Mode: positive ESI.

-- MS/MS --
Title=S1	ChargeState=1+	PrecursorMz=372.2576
57.070 ... 7 = C4H9+; 59.049 ... 4; 60.044 ... 24 = C2H6NO+; 69.070 ... 9 = C5H9+; 71.085 ... 7 = C5H11+;
81.070 ... 4 = C6H9+; 83.085 ... 5 = C6H11+; 88.039 ... 10 = C3H6NO2+; 89.059 ... 25 = C4H9O2+; 91.057 ... 10;
95.085 ... 6 = C7H11+; 97.101 ... 6 = C7H13+; 106.049 ... 100 = C3H8NO3+; 109.101 ... 4; 111.044 ... 6 = C6H7O2+;
111.117 ... 5 = C8H15+; 129.054 ... 10 = C6H9O3+; 133.086 ... 19 = C6H13O3+; 135.117 ... 5 = C10H15+; 147.065 ... 4 = C6H11O4+;
160.976 ... 5; 175.147 ... 5 = C13H19+; 177.112 ... 4; 222.968 ... 6; 267.231 ... 7;
286.009 ... 6; 327.201 ... 5 = C14H31O8+; 354.263 ... 16
Ion formula probably C16H38NO8+. Another ion of the same compound would help confirm this. It comes off at 23.3 min.

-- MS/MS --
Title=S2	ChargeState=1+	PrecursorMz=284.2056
57.070 ... 39 = C4H9+; 69.070 ... 18 = C5H9+; 71.049 ... 22 = C4H7O+; 73.028 ... 41 = C3H5O2+; 81.070 ... 27 = C6H9+;
83.085 ... 21 = C6H11+; 89.059 ... 100 = C4H9O2+; 90.055 ... 26; 95.085 ... 37 = C7H11+; 107.085 ... 20 = C8H11+;
109.101 ... 27 = C8H13+; 121.101 ... 26 = C9H13+; 125.096 ... 21 = C8H13O+; 131.085 ... 16 = C10H11+; 133.085 ... 75 = C6H13O3+;
135.117 ... 18 = C10H15+; 137.095 ... 15 = C9H13O+; 143.106 ... 21 = C8H15O2+; 147.116 ... 34 = C11H15+; 173.132 ... 31;
177.112 ... 16; 207.137 ... 35; 213.163 ... 20; 239.148 ... 81 = C10H23O6+; 249.148 ... 21;
249.184 ... 24; 261.042 ... 15; 262.072 ... 32
Ion formula probably C12H30NO6+. This spectrum alone may not be enough to confirm it. It comes off at 23.4 min.

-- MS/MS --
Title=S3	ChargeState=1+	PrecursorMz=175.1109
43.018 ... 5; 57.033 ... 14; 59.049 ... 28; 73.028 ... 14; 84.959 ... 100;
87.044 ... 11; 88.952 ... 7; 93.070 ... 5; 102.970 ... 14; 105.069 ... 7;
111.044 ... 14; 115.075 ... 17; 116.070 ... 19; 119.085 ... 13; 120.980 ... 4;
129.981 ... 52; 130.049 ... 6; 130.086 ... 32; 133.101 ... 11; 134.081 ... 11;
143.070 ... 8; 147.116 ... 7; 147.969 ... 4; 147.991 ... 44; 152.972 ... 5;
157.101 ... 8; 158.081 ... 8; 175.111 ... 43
Ion formula probably C12H15O+. Possibly formed in the source. Much of the strong signal is not assigned to this ion. It comes off at 23.3 min.

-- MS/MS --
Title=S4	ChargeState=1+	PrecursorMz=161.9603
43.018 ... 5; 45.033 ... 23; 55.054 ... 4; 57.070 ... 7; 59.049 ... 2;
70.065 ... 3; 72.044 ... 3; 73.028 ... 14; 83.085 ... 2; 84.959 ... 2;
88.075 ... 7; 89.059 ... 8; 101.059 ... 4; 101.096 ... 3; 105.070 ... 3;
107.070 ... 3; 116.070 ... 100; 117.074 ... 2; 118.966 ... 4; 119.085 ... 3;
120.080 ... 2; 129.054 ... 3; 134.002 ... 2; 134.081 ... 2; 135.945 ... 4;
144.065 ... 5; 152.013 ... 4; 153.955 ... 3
Not annotated. It comes off at 23.3 min.

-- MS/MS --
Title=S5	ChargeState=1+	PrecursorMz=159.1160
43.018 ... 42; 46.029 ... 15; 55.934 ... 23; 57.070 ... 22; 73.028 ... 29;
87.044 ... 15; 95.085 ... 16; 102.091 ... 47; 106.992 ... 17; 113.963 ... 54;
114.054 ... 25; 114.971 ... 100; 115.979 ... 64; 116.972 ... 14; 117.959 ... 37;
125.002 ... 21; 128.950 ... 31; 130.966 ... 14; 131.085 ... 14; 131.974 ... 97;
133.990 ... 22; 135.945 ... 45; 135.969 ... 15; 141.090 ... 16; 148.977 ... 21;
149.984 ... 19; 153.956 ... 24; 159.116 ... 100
Precursor loses C2H4 to 131.085. By mass alone: 131.085 C10H11+, 57.070 C4H9+. It comes off at 23.3 min.

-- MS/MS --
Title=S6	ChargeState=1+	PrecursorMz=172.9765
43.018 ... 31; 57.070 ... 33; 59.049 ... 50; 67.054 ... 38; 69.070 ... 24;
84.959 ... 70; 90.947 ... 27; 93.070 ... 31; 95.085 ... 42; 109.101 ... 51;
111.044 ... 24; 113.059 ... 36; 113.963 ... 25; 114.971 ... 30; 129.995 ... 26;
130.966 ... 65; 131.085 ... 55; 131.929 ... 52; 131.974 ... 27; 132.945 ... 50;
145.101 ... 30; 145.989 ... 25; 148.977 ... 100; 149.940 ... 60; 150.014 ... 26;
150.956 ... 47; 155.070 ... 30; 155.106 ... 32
Precursor loses C2H2O to 130.966. It comes off at 23.3 min.

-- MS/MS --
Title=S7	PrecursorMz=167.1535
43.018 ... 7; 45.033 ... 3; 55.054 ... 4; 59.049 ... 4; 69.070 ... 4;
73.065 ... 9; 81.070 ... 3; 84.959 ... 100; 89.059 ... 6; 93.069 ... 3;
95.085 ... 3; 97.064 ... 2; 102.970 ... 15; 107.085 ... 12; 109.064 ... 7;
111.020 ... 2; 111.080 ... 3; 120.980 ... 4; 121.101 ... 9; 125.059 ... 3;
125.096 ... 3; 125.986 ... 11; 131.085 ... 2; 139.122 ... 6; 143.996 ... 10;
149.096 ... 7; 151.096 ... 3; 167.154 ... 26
Ion formula probably C10H19N2+. This spectrum alone may not be enough to confirm it. Much of the strong signal is not assigned to this ion. It comes off at 23.5 min.

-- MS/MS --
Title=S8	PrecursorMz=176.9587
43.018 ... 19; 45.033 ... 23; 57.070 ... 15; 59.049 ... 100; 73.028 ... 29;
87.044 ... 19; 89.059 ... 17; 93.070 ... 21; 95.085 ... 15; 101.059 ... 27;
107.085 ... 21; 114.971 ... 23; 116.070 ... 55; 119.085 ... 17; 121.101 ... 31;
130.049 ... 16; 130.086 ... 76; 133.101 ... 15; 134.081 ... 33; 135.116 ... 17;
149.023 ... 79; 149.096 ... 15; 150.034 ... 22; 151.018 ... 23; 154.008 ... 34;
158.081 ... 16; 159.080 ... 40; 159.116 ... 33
Unknown. It comes off at 23.4 min.

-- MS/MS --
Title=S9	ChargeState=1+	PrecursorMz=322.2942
57.070 ... 48 = C4H9+; 59.049 ... 26 = C3H7O+; 69.070 ... 6 = C5H9+; 71.085 ... 36 = C5H11+; 73.028 ... 55 = C3H5O2+;
84.960 ... 9; 85.101 ... 46 = C6H13+; 87.044 ... 32 = C4H7O2+; 89.059 ... 100; 90.063 ... 7;
99.116 ... 9 = C7H15+; 101.059 ... 24 = C5H9O2+; 107.070 ... 7 = C4H11O3+; 109.101 ... 6 = C8H13+; 115.075 ... 10 = C6H11O2+;
123.116 ... 7 = C9H15+; 133.086 ... 31; 151.096 ... 72 = C6H15O4+; 171.137 ... 33 = C10H19O2+; 199.169 ... 37;
215.880 ... 5; 219.875 ... 8; 252.872 ... 17; 254.887 ... 7; 274.154 ... 10;
299.061 ... 8; 305.142 ... 16; 305.268 ... 6 = C17H37O4+
Tentatively 2-[2-(2-undecoxyethoxy)ethoxy]ethanol, CCCCCCCCCCCOCCOCCOCCO or a related isomer (C17H36O4, [M+NH4]+). Likely class: Organooxygen compounds. It comes off at 23.3 min.

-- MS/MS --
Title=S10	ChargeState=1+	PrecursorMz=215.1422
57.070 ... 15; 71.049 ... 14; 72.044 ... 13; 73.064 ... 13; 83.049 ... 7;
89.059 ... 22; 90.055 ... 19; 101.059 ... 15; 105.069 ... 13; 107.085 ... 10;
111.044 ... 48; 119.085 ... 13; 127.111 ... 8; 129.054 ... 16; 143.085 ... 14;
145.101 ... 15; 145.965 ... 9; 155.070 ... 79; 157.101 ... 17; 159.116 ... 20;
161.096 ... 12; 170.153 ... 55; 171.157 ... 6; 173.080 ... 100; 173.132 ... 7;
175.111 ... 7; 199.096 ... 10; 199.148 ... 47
Ion formula probably C15H19O+. This spectrum alone may not be enough to confirm it. Much of the strong signal is not assigned to this ion. It comes off at 23.4 min.

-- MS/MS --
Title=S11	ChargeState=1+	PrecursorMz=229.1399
57.070 ... 10 = C4H9+; 69.070 ... 7 = C5H9+; 71.049 ... 6 = C4H7O+; 71.085 ... 7 = C5H11+; 81.070 ... 10 = C6H9+;
83.085 ... 11 = C6H11+; 84.959 ... 5; 85.101 ... 4 = C6H13+; 86.060 ... 4; 95.085 ... 20 = C7H11+;
97.101 ... 5 = C7H13+; 99.044 ... 5 = C5H7O2+; 105.070 ... 4 = C8H9+; 109.101 ... 15 = C8H13+; 111.080 ... 4 = C7H11O+;
123.080 ... 4 = C8H11O+; 123.116 ... 4 = C9H15+; 125.059 ... 5; 127.075 ... 4 = C7H11O2+; 151.111 ... 4 = C10H15O+;
151.147 ... 5; 164.981 ... 10; 175.147 ... 12; 181.096 ... 13; 184.169 ... 4;
193.122 ... 6; 193.158 ... 5; 229.140 ... 100 = precursor
Ion formula probably C10H22NaO4+. Another ion of the same compound would help confirm this. It comes off at 23.4 min.

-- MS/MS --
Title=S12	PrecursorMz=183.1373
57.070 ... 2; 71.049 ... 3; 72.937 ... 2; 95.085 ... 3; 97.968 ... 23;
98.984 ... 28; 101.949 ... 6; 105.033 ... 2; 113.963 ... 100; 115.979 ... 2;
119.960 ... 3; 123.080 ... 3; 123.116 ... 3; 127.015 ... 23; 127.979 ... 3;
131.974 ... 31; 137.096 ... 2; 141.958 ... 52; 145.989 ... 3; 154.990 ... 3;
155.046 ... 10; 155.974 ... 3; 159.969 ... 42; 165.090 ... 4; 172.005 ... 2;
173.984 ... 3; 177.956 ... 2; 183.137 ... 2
C11H19O2+; most likely C11H18O2 as [M+H]+. No structure assigned. Much of the strong signal is not assigned to this ion. It comes off at 23.3 min.

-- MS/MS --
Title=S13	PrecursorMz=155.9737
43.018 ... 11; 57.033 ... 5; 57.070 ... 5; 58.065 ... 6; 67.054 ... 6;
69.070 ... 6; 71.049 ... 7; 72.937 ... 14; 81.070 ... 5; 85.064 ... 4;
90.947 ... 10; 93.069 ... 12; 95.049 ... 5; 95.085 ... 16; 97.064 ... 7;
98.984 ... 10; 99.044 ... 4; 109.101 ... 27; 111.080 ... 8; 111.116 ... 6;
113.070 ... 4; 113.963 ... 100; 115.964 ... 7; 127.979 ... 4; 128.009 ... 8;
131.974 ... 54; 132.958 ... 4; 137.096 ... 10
Reads as iron adduct ion (FeC4H6NO2+). It comes off at 23.4 min.

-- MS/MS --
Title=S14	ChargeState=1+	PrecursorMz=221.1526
57.070 ... 29 = C4H9+; 59.049 ... 23 = C3H7O+; 69.070 ... 11 = C5H9+; 83.085 ... 10 = C6H11+; 87.044 ... 30 = C4H7O2+;
95.085 ... 10 = C7H11+; 107.085 ... 13 = C8H11+; 109.101 ... 13 = C8H13+; 111.080 ... 22 = C7H11O+; 121.064 ... 12 = C8H9O+;
121.101 ... 10 = C9H13+; 130.966 ... 18; 132.982 ... 15; 133.101 ... 12 = C10H13+; 135.117 ... 11 = C10H15+;
137.096 ... 16 = C9H13O+; 144.982 ... 100; 145.966 ... 22; 153.091 ... 15 = C9H13O2+; 162.992 ... 16;
163.111 ... 12 = C11H15O+; 163.976 ... 10; 165.091 ... 21 = C10H13O2+; 175.148 ... 22 = C13H19+; 193.158 ... 26 = C13H21O+;
203.142 ... 12 = C14H19O+; 203.179 ... 19; 221.153 ... 45 = precursor
C14H21O2+; most likely C14H20O2 as [M+H]+. No structure assigned. It comes off at 23.4 min.

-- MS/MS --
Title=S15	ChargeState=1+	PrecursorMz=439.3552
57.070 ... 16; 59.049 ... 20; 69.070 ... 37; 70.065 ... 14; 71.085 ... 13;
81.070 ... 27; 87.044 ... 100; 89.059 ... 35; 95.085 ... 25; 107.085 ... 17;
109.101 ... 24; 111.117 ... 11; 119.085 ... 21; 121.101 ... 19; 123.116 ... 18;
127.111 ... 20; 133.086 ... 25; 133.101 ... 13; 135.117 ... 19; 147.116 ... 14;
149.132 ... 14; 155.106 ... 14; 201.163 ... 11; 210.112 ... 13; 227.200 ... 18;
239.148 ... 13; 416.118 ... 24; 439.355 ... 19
By mass alone: 155.106 C9H15O2+, 149.132 C11H17+, 147.116 C11H15+, 135.117 C10H15+, 133.101 C10H13+, 133.086 C6H13O3+, 127.111 C8H15O+, 123.116 C9H15+, 121.101 C9H13+, 119.085 C9H11+, 111.117 C8H15+, 109.101 C8H13+, 107.085 C8H11+, 95.085 C7H11+, 89.059 C4H9O2+, 87.044 C4H7O2+, 81.070 C6H9+, 71.085 C5H11+, 70.065 C4H8N+, 69.070 C5H9+, 59.049 C3H7O+, 57.070 C4H9+. It comes off at 23.5 min.

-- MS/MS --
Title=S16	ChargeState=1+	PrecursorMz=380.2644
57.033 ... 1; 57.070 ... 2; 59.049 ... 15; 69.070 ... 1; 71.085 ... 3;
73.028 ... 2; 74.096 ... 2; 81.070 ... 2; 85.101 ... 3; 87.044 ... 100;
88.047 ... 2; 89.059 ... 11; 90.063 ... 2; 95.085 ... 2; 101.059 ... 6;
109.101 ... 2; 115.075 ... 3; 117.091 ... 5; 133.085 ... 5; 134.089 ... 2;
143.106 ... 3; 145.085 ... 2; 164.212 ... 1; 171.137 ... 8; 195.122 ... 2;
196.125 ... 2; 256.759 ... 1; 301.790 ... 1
By mass alone: 171.137 C10H19O2+, 101.059 C5H9O2+, 89.059 C4H9O2+, 87.044 C4H7O2+, 59.049 C3H7O+. It comes off at 23.5 min.

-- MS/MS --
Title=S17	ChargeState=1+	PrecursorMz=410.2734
57.070 ... 19 = C4H9+; 59.049 ... 24 = C3H7O+; 70.065 ... 7; 71.085 ... 11 = C5H11+; 73.028 ... 9 = C3H5O2+;
74.096 ... 23; 77.949 ... 7; 85.101 ... 7 = C6H13+; 87.044 ... 44 = C4H7O2+; 88.007 ... 6;
89.059 ... 41 = C4H9O2+; 90.063 ... 8; 101.059 ... 100 = C5H9O2+; 115.075 ... 15 = C6H11O2+; 127.111 ... 6 = C8H15O+;
133.085 ... 27 = C6H13O3+; 134.089 ... 6; 171.137 ... 30 = C10H19O2+; 195.122 ... 11 = C8H19O5+; 199.168 ... 30 = C12H23O2+;
239.148 ... 8 = C10H23O6+; 254.856 ... 7; 256.081 ... 6; 339.780 ... 7; 364.312 ... 7
Ion formula probably C19H40NO8+. This spectrum alone may not be enough to confirm it. It comes off at 23.3 min.

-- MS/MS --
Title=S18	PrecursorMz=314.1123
57.070 ... 10 = C4H9+; 60.044 ... 7 = C2H6NO+; 69.070 ... 7 = C5H9+; 71.085 ... 7; 73.028 ... 18 = C3H5O2+;
83.085 ... 7 = C6H11+; 84.960 ... 7; 89.059 ... 7; 91.054 ... 25 = C7H7+; 106.049 ... 40 = C3H8NO3+;
109.101 ... 9; 123.080 ... 13 = C8H11O+; 125.096 ... 8; 133.086 ... 7; 149.023 ... 7 = C8H5O3+;
185.070 ... 11 = C11H9N2O+; 191.142 ... 8; 213.065 ... 100 = C12H9N2O2+; 214.068 ... 9; 233.153 ... 7;
250.096 ... 15 = C15H12N3O+; 267.896 ... 7; 267.928 ... 8; 268.107 ... 81 = C15H14N3O2+; 269.110 ... 10;
296.102 ... 47 = C16H14N3O3+; 308.899 ... 16; 314.113 ... 70 = precursor
Tentatively CC(O)C(NC(=O)c1cc2c(cn1)[nH]c1ccccc12)C(=O)O or a related isomer (C16H15N3O4, [M+H]+). It comes off at 23.4 min.
Chance of each structure for C16H15N3O4 [M+H]+: CC(O)C(NC(=O)c1cc2c(cn1)[nH]c1ccccc12)C(=O)O 20%; none of these 80%

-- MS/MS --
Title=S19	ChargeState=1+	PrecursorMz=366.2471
57.033 ... 2; 57.070 ... 5 = C4H9+; 59.049 ... 30 = C3H7O+; 69.070 ... 2; 70.065 ... 2;
71.085 ... 2; 73.028 ... 16 = C3H5O2+; 74.096 ... 4; 78.022 ... 1; 87.044 ... 26 = C4H7O2+;
89.060 ... 5 = C4H9O2+; 95.085 ... 2; 101.059 ... 100 = C5H9O2+; 102.063 ... 2; 105.069 ... 2;
109.101 ... 2; 115.075 ... 3; 117.091 ... 7 = C6H13O2+; 121.101 ... 2; 133.086 ... 2;
133.101 ... 2; 159.101 ... 2; 200.172 ... 2; 214.021 ... 2; 323.152 ... 4
C17H36NO7+; most likely C17H32O7 as [M+NH4]+. No structure assigned. It comes off at 23.5 min.

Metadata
Source: Archangium primigenium
Acquired on: Orbitrap Fusion
Sample metadata: method: Orbitrap Fusion
Study: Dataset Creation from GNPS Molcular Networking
